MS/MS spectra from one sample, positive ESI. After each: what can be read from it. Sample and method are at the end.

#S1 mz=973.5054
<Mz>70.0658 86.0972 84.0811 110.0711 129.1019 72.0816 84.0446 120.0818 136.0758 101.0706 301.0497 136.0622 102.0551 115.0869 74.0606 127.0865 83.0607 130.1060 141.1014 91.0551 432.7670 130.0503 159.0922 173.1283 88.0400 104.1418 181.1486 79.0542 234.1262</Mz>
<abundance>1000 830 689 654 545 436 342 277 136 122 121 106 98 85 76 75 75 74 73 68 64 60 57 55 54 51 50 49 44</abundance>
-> Fragments with one fitting formula: 159.0922 C10H11N2+, 136.0758 C8H10NO+, 130.0503 C5H8NO3+, 115.0869 C5H11N2O+, 110.0711 C5H8N3+, 102.0551 C4H8NO2+, 101.0706 C4H9N2O+, 91.0551 C7H7+, 88.0400 C3H6NO2+, 86.0972 C5H12N+, 84.0811 C5H10N+, 84.0446 C4H6NO+, 83.0607 C4H7N2+, 74.0606 C3H8NO+, 72.0816 C4H10N+, 70.0658 C4H8N+.

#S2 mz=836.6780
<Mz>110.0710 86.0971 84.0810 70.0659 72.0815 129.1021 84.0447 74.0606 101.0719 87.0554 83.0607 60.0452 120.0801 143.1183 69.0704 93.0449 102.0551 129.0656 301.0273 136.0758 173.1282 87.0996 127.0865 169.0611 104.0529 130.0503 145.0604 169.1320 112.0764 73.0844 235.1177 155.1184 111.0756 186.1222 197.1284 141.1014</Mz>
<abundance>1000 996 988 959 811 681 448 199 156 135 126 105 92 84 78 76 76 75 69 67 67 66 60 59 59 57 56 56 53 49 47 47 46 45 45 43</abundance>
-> Fragments with one fitting formula: 169.0611 C7H9N2O3+, 145.0604 C5H9N2O3+, 143.1183 C7H15N2O+, 136.0758 C8H10NO+, 130.0503 C5H8NO3+, 129.0656 C5H9N2O2+, 112.0764 C6H10NO+, 110.0710 C5H8N3+, 102.0551 C4H8NO2+, 93.0449 C5H5N2+, 87.0554 C3H7N2O+, 86.0971 C5H12N+, 84.0810 C5H10N+, 84.0447 C4H6NO+, 83.0607 C4H7N2+, 74.0606 C3H8NO+, 72.0815 C4H10N+, 70.0659 C4H8N+, 69.0704 C5H9+, 60.0452 C2H6NO+.

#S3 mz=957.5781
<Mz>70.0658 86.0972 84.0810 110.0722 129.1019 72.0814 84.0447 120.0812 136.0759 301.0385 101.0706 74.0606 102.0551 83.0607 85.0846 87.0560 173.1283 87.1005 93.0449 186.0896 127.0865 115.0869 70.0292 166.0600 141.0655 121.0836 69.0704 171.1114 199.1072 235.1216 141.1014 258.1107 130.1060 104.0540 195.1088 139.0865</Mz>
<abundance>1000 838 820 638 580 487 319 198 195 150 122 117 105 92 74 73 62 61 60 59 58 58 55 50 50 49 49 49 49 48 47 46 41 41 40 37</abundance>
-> Fragments with one fitting formula: 141.0655 C6H9N2O2+, 136.0759 C8H10NO+, 115.0869 C5H11N2O+, 102.0551 C4H8NO2+, 101.0706 C4H9N2O+, 93.0449 C5H5N2+, 87.0560 C3H7N2O+, 86.0972 C5H12N+, 84.0810 C5H10N+, 84.0447 C4H6NO+, 83.0607 C4H7N2+, 74.0606 C3H8NO+, 72.0814 C4H10N+, 70.0658 C4H8N+, 70.0292 C3H4NO+.

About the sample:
Species named by the depositors: Rattus norvegicus
Acquired on: Thermo Q Exactive HF-X Orbitrap
Method: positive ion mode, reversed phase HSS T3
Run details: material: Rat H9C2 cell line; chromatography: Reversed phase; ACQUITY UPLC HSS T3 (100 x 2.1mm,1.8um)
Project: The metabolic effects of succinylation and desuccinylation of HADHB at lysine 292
